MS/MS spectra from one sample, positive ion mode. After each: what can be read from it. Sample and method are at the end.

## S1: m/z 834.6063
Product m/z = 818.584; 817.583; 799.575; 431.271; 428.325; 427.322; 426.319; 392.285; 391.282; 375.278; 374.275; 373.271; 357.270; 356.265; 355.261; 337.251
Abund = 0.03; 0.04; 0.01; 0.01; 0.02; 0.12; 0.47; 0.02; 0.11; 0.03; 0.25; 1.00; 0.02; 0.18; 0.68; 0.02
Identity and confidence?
Ion formula probably C48H84NO10+. This ion alone may not settle the call. It comes off at 5.4 min.

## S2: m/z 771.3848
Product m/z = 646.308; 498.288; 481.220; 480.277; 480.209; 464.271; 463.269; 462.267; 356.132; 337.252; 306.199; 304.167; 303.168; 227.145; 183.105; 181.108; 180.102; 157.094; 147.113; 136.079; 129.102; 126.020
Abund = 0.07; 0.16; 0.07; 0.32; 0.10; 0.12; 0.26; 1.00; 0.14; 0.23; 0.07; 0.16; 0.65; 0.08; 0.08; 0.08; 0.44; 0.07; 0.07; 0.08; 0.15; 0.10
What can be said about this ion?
Small ions: 147.113 C6H15N2O2+. It comes off at 4.9 min.

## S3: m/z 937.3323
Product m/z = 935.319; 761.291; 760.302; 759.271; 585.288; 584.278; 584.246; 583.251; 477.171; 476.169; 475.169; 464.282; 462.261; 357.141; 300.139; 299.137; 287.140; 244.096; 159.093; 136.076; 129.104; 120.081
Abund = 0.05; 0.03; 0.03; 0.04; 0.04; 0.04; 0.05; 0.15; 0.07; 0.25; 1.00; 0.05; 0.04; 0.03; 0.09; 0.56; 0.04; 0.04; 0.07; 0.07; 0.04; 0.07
ion = -; -; -; -; -; -; -; -; -; -; -; -; -; -; -; C14H21NO6+•; -; -; -; C8H10NO+; -; C8H10N+
What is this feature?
Tentatively Bilirubin diglucuronide, C=CC1=C(C)C(=Cc2[nH]c(Cc3[nH]c(C=C4NC(=O)C(C)=C4C=C)c(C)c3CCC(=O)OC3OC(C(=O)O)C(O)C(O)C3O)c(CCC(=O)OC3OC(C(=O)O)C(O)C(O)C3O)c2C)NC1=O or a related isomer (C45H52N4O18, [M+H]+). Class: Tetrapyrroles and derivatives. Estimated probability 0.52. It comes off at 5.2 min.
Ranked candidates for C45H52N4O18 [M+H]+: Bilirubin diglucuronide, C=CC1=C(C)C(=Cc2[nH]c(Cc3[nH]c(C=C4NC(=O)C(C)=C4C=C)c(C)c3CCC(=O)OC3OC(C(=O)O)C(O)C(O)C3O)c(CCC(=O)OC3OC(C(=O)O)C(O)C(O)C3O)c2C)NC1=O: 30%; C=CC1=C(C)C(OC(=O)C2OC(O)C(O)C(O)C2O)=NC1=Cc1[nH]c(Cc2[nH]c(C=C3N=C(OC(=O)C4OC(O)C(O)C(O)C4O)C(C=C)=C3C)c(C)c2CCC(=O)O)c(CCC(=O)O)c1C: 4%; other: 66%

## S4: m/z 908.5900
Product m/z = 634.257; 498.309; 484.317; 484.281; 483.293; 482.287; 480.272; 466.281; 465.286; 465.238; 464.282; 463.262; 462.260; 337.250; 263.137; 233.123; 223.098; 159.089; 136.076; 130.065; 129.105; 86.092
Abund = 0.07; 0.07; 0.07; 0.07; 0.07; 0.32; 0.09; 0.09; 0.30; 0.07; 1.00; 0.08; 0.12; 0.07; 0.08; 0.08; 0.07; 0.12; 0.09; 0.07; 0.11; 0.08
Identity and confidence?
Small ions: 136.076 C8H10NO+, 130.065 C9H8N+. It comes off at 5.2 min.

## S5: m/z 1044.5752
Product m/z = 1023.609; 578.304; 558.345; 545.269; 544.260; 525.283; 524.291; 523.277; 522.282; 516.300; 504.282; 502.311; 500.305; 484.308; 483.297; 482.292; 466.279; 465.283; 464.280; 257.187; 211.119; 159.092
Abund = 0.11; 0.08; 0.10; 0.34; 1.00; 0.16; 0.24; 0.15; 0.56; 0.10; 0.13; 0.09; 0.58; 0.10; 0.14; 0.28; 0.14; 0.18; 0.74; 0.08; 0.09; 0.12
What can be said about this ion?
Not annotated. It comes off at 5.4 min.

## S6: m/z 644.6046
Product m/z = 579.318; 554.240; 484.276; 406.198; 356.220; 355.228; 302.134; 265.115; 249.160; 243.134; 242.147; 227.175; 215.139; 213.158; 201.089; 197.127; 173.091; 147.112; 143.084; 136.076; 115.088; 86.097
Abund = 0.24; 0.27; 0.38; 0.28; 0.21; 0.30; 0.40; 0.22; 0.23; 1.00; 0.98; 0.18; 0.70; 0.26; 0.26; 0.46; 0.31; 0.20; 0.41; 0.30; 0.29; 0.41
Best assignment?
Small ions: 173.091 C7H13N2O3+, 147.112 C6H15N2O2+, 136.076 C8H10NO+. It comes off at 5.1 min.

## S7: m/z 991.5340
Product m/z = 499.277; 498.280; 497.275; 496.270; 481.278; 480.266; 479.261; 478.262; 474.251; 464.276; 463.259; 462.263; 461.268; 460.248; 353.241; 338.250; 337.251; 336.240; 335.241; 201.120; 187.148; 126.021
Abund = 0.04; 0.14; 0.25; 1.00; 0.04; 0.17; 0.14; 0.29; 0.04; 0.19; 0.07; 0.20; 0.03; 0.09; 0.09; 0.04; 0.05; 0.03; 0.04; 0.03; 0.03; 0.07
ion = -; -; -; -; -; -; -; C26H40NO5S+; -; -; C28H35N2O4+; C29H36NO4+; -; C29H34NO4+; -; -; -; -; -; -; -; C2H8NO3S+
Identity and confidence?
Ion formula probably C52H83N2O12S2+. Class: Steroids and steroid derivatives. This ion alone may not settle the call. Estimated probability 0.86. It comes off at 4.5 min.

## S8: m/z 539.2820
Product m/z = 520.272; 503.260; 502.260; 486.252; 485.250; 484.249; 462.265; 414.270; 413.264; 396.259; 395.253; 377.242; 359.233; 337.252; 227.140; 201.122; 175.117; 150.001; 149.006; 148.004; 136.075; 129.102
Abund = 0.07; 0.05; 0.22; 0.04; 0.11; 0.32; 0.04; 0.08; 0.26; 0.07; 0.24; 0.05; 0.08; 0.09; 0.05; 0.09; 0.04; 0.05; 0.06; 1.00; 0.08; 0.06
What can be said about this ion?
Likely Taurocholic acid, CC(CCC(=O)NCCS(=O)(=O)O)C1CCC2C3C(O)CC4CC(O)CCC4(C)C3CC(O)C12C or a close isomer (C26H45NO7S, [M+Na]+). The selected precursor is its M+1 isotope peak. Estimated probability 0.74. It comes off at 4.8 min.

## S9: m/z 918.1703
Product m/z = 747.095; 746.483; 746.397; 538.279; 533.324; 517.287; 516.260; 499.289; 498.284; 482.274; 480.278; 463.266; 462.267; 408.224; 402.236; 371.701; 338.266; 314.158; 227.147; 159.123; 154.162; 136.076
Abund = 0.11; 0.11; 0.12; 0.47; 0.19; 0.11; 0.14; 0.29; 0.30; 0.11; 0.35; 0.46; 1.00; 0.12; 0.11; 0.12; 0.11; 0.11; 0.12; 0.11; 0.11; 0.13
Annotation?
Small ions: 159.123 C6H15N4O+, 136.076 C8H10NO+. It comes off at 4.8 min.

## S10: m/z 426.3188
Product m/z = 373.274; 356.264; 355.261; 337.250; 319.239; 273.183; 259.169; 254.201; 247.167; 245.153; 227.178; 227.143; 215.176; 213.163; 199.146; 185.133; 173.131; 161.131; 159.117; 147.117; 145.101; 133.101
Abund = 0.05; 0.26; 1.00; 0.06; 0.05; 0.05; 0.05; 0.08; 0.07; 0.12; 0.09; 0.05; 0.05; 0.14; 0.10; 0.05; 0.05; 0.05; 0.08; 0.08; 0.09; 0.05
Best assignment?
The ion is C24H44NO5+. This scan alone may not settle the call. It comes off at 5.4 min.

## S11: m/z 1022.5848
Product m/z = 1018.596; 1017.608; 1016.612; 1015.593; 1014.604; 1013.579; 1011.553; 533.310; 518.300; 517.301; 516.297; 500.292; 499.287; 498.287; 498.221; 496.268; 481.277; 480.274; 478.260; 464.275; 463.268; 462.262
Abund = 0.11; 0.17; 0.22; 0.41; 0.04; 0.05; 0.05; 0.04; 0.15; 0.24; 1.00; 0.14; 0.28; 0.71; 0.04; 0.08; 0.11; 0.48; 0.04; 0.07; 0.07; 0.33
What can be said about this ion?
Ion formula probably C52H90N2NaO12S2+. The selected precursor is its M+1 isotope peak. Estimated probability 0.75. It comes off at 4.5 min.

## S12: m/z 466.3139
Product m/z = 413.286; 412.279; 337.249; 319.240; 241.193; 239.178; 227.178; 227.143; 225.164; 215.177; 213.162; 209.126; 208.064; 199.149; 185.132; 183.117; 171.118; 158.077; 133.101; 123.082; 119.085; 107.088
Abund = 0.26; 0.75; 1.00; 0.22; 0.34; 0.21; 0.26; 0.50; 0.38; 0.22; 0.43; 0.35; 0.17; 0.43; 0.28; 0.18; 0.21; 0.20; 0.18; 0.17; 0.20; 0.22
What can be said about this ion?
The ion is C26H44NO6+. This ion alone may not settle the call. It comes off at 4.9 min.

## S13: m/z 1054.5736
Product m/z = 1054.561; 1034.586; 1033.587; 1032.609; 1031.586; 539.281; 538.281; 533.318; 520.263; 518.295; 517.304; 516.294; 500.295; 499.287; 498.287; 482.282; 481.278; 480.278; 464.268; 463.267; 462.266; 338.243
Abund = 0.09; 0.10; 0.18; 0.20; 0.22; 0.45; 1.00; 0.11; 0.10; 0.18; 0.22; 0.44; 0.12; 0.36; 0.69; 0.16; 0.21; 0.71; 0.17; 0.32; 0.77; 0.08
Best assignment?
The ion is C52H90N2NaO14S2+. The selected precursor is its M+1 isotope peak. Estimated probability 0.98. It comes off at 4.6 min.

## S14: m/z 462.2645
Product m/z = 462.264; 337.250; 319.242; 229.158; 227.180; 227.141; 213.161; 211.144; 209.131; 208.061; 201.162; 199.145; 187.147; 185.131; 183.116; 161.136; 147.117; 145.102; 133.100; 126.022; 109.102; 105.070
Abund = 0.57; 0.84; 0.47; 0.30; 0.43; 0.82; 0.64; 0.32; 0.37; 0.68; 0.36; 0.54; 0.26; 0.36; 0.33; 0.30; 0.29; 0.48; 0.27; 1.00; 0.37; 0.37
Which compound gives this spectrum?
Small ions: 147.117 C11H15+, 105.070 C8H9+. It comes off at 4.5 min.

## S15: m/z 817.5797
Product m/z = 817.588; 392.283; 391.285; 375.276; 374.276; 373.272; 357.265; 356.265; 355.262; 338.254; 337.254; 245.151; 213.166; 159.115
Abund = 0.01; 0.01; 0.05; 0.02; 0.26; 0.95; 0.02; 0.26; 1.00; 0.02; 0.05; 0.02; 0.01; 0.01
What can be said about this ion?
The ion is C48H81O10+. It comes off at 5.4 min.

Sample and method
Source: Mus musculus
MS platform: maXis 4G
Study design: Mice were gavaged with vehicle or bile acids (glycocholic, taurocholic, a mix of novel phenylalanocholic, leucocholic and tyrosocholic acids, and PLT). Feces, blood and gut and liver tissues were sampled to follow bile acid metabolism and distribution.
Material: duodenum
Extract: methanol-water (7:3)
Treatment: vehicle
Project: Bile acids gavage experiment
Repository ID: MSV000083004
